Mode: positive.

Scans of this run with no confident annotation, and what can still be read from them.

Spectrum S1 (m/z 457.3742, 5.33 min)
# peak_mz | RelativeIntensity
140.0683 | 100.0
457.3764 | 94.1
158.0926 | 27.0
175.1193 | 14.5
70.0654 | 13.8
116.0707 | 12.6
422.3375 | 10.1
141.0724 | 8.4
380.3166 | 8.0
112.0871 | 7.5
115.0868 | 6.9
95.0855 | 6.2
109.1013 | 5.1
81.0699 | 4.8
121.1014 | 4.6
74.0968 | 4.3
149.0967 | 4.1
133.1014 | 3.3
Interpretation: Best ion formula, uncertain: C24H49N4O4+.

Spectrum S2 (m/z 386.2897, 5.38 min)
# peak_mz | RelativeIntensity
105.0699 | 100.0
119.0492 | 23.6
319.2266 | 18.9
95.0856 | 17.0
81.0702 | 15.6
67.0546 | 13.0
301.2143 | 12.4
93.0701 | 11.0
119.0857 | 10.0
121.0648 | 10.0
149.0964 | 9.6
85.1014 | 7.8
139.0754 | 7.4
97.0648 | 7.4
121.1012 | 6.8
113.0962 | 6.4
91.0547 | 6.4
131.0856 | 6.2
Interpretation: Likely formula C21H36O5 ([M+NH4]+, ion C21H40NO5+). (p = 0.76).
Assigned peaks: 67.0546 C5H7+; 81.0702 C6H9+; 85.1014 C6H13+; 91.0547 C7H7+; 93.0701 C7H9+; 95.0856 C7H11+; 97.0648 C6H9O+; 105.0699 C8H9+; 113.0962 C7H13O+; 119.0492 C8H7O+; 119.0857 C9H11+; 121.0648 C8H9O+; 121.1012 C9H13+; 131.0856 C10H11+; 139.0754 C8H11O2+; 149.0964 C10H13O+; 319.2266 C20H31O3+ (CH9NO2 lost)
Structure candidates for C21H36O5 [M+NH4]+, most likely first: Carboprost, CCCCCC(C)(O)C=CC1C(O)CC(O)C1CC=CCCCC(=O)O 0.10; something else 0.90

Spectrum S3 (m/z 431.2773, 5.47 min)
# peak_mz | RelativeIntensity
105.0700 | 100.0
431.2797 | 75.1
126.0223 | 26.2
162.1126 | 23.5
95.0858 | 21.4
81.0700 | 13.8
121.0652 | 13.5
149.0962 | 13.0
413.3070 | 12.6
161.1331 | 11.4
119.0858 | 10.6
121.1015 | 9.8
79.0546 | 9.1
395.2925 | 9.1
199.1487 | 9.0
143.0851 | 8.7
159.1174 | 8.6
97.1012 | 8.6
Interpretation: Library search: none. Formula: undetermined. Fragments with one fitting formula: 161.1331 C12H17+, 159.1174 C12H15+, 143.0851 C11H11+, 121.1015 C9H13+, 121.0652 C8H9O+, 119.0858 C9H11+, 105.0700 C8H9+, 97.1012 C7H13+, 95.0858 C7H11+, 81.0700 C6H9+, 79.0546 C6H7+.

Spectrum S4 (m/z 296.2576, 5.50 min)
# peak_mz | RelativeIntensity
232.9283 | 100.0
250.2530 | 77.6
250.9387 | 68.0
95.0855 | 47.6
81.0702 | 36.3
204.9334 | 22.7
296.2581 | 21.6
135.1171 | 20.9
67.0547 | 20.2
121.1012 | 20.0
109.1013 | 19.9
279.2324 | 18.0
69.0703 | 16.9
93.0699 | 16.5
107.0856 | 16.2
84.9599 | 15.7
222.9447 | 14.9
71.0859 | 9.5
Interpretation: The ion is C18H34NO2+. A better scan would help confirm this. (p = 0.97).
Assigned peaks: 67.0547 C5H7+; 69.0703 C5H9+; 71.0859 C5H11+; 81.0702 C6H9+; 93.0699 C7H9+; 95.0855 C7H11+; 107.0856 C8H11+; 109.1013 C8H13+; 121.1012 C9H13+; 135.1171 C10H15+; 250.2530 C17H32N+ (CH2O2 lost); 279.2324 C18H31O2+ (NH3 lost); 296.2581 C18H34NO2+ precursor
Structure candidates, most likely first: 2-aminooctadeca-9,12-dienoic acid, CCCCCC=CCC=CCCCCCCC(N)C(=O)O as [M+H]+ 0.19; CCCCCCC=CCCCCCCCC(O)C(N)C(=O)O as [M+H-H2O]+ (in silico) 0.04; 2-amino-12-hydroxyoctadec-9-enoic acid, CCCCCCC(O)CC=CCCCCCCC(N)C(=O)O as [M+H-H2O]+ 0.03; something else 0.74

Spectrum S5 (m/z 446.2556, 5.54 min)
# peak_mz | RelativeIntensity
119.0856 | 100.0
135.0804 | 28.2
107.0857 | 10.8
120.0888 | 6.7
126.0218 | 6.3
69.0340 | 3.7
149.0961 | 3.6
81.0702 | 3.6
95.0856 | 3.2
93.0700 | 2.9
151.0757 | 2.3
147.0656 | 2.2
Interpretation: Likely formula C25H32O6 ([M+NH4]+, ion C25H36NO6+). (p = 0.88).
Assigned peaks: 107.0857 C8H11+; 119.0856 C9H11+; 135.0804 C9H11O+
Structure candidates for C25H32O6 [M+NH4]+, most likely first: Cc1ccc(C2OC(C(O)CO)C3OC(c4ccc(C)c(C)c4)OC(C)C3O2)cc1C 0.13; Cc1ccc(C2OC3COC(c4ccc(C(C)C)cc4)OC3C(C(O)CO)O2)cc1C 0.09; Cc1ccc(C2OCC3OC(c4ccc(C(C)C)cc4)OC(C(O)CO)C3O2)cc1C 0.05; something else 0.73

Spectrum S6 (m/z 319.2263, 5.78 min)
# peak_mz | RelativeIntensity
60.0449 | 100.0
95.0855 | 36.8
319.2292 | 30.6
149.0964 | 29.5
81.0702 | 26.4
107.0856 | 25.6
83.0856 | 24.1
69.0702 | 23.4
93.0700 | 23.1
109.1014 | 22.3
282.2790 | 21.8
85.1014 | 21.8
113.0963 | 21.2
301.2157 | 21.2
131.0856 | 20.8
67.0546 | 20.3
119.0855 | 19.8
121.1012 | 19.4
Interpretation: The ion is C20H31O3+. (p = 1.00).
Assigned peaks: 67.0546 C5H7+; 69.0702 C5H9+; 81.0702 C6H9+; 83.0856 C6H11+; 85.1014 C6H13+; 93.0700 C7H9+; 95.0855 C7H11+; 107.0856 C8H11+; 109.1014 C8H13+; 113.0963 C7H13O+; 119.0855 C9H11+; 121.1012 C9H13+; 131.0856 C10H11+; 149.0964 C10H13O+; 301.2157 C20H29O2+ (H2O lost); 319.2292 C20H31O3+ precursor

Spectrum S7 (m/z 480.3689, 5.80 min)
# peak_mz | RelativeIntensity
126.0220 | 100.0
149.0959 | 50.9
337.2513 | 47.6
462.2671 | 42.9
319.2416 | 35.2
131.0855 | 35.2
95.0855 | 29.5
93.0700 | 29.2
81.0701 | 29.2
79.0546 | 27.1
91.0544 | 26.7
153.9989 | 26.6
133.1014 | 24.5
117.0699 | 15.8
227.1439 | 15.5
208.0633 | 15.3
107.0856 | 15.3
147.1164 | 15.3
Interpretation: Likely formula C28H46O5 ([M+NH4]+, ion C28H50NO5+). Likely class: Steroids and steroid derivatives. (p = 0.85).
Assigned peaks: 79.0546 C6H7+; 81.0701 C6H9+; 91.0544 C7H7+; 93.0700 C7H9+; 95.0855 C7H11+; 107.0856 C8H11+; 117.0699 C9H9+; 131.0855 C10H11+; 133.1014 C10H13+; 147.1164 C11H15+; 149.0959 C10H13O+; 227.1439 C16H19O+
Structure candidates for C28H46O5 [M+NH4]+, most likely first: Methyl-3,7,12-trihydroxycholest-24-ene-26-oate, COC(=O)C(C)=CCCC(C)C1CCC2C3C(O)CC4CC(O)CCC4(C)C3CC(O)C12C 0.08; CC(CCC(=O)OCC=CCO)C1CCC2C3CCC4CC(O)CCC4(C)C3CC(O)C12C 0.03; C=CC(C)OC(=O)CCC(C)C1CCC2C3C(O)CC4CC(O)CCC4(C)C3CC(O)C12C (in silico) 0.03; something else 0.86

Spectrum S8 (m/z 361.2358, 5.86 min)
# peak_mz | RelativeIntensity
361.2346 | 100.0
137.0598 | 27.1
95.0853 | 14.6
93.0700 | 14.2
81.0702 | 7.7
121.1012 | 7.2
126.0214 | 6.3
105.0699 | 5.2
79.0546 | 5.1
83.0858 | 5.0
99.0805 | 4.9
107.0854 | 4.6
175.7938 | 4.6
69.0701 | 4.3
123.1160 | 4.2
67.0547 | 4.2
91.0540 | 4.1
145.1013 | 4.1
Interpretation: Best ion formula, uncertain: C20H34NaO4+. (p = 0.53).
Assigned peaks: 67.0547 C5H7+; 69.0701 C5H9+; 79.0546 C6H7+; 81.0702 C6H9+; 83.0858 C6H11+; 91.0540 C7H7+; 93.0700 C7H9+; 95.0853 C7H11+; 99.0805 C6H11O+; 105.0699 C8H9+; 107.0854 C8H11+; 121.1012 C9H13+; 123.1160 C9H15+; 137.0598 C8H9O2+; 145.1013 C11H13+; 361.2346 C20H34NaO4+ precursor

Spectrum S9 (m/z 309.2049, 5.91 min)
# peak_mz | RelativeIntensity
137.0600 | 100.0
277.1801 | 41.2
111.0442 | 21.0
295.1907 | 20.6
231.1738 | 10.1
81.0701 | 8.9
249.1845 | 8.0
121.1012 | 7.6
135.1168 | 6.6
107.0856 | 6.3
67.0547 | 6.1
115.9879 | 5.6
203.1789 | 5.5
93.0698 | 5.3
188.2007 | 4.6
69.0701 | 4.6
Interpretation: Likely formula C18H28O4 ([M+H]+, ion C18H29O4+). (p = 0.87).
Assigned peaks: 67.0547 C5H7+; 69.0701 C5H9+; 81.0701 C6H9+; 93.0698 C7H9+; 107.0856 C8H11+; 111.0442 C6H7O2+; 121.1012 C9H13+; 135.1168 C10H15+; 137.0600 C8H9O2+; 203.1789 C15H23+; 231.1738 C16H23O+ (C2H6O3 lost); 249.1845 C16H25O2+ (C2H4O2 lost); 277.1801 C17H25O3+ (CH4O lost); 295.1907 C17H27O4+ (CH2 lost)

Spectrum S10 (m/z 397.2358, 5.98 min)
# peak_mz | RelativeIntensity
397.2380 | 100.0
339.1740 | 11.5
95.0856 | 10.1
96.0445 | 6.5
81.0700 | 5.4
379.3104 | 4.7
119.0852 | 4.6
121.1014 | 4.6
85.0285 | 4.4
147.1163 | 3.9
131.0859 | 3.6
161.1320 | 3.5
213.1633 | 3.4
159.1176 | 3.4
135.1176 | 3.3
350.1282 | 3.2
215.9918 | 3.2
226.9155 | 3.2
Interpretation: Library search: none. Formula: undetermined. Fragments with one fitting formula: 161.1320 C12H17+, 159.1176 C12H15+, 147.1163 C11H15+, 135.1176 C10H15+, 131.0859 C10H11+, 121.1014 C9H13+, 119.0852 C9H11+, 96.0445 C5H6NO+, 95.0856 C7H11+, 85.0285 C4H5O2+, 81.0700 C6H9+.

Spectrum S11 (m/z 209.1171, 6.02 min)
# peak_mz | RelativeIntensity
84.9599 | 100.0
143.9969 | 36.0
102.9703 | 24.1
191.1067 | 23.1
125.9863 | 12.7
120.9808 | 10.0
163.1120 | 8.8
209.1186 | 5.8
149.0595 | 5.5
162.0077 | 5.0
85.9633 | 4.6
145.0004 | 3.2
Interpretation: The ion is C12H17O3+. Possibly formed in the source. Much of the strong signal is not assigned to this ion.

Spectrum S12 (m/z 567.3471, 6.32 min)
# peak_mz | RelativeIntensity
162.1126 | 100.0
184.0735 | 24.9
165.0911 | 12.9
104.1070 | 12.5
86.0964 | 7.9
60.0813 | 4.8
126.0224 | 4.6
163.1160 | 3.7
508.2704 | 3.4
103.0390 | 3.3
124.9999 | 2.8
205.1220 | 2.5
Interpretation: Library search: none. Formula: undetermined. Fragments with one fitting formula: 104.1070 C5H14NO+, 86.0964 C5H12N+.

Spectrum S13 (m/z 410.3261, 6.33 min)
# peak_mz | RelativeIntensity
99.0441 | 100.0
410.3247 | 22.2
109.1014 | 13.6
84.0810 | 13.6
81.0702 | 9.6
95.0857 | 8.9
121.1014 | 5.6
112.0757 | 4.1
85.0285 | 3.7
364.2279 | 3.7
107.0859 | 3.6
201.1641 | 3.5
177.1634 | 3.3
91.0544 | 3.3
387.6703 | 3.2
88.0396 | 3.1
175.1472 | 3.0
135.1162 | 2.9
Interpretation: Best ion formula, uncertain: C24H44NO4+. (p = 0.89).
Assigned peaks: 81.0702 C6H9+; 84.0810 C5H10N+; 95.0857 C7H11+; 99.0441 C5H7O2+; 109.1014 C8H13+; 112.0757 C6H10NO+; 121.1014 C9H13+; 410.3247 C24H44NO4+ precursor

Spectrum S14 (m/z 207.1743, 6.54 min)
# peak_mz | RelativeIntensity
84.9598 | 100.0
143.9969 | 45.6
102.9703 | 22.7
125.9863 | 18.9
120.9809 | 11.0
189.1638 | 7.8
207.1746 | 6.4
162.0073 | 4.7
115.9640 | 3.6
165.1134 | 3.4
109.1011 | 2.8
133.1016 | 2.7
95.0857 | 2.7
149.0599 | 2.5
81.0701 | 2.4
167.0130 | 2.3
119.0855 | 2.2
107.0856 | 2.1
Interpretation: The ion is C14H23O+. Another ion of the same compound would help confirm this. Much of the strong signal is not assigned to this ion.

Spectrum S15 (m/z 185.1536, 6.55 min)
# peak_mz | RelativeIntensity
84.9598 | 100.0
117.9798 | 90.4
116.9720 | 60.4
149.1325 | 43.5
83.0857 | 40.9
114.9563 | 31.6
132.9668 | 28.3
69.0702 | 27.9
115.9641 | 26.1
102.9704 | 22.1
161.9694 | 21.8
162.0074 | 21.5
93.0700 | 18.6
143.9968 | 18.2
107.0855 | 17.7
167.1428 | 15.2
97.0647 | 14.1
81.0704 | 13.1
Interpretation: Likely formula C11H20O2 ([M+H]+, ion C11H21O2+). Much of the strong signal is not assigned to this ion.
